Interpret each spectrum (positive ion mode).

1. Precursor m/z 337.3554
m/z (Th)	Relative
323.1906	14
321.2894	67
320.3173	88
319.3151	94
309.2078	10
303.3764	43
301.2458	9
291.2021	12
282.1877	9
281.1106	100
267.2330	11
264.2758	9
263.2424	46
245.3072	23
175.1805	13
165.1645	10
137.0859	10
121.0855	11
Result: Tentative composition C22H45N2+. This scan alone may not settle the call. Much of the strong signal is not assigned to this ion. Elutes at 34.1 min.

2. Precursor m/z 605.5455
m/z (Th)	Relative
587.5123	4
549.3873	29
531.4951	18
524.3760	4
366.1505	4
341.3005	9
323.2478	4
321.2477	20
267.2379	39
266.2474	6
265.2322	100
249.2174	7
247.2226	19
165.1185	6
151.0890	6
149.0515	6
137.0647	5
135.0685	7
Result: The ion is C39H73O4+. This scan alone may not settle the call. Elutes at 34.2 min.

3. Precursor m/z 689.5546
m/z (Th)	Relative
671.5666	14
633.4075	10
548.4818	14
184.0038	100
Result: Tentative composition C38H78N2O6P+. This scan alone may not settle the call. Elutes at 34.2 min.

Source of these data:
Source: Homo sapiens
MS platform: LTQ Orbitrap Velos
Preparation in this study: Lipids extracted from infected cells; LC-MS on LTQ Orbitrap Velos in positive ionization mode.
Dose: MOI 5
Time: 36 h post-infection
Treatment: icSARS-CoV delta ORF6 mutant infection
Method: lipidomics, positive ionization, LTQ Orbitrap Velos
Strain: 2B4
Material: cells
Data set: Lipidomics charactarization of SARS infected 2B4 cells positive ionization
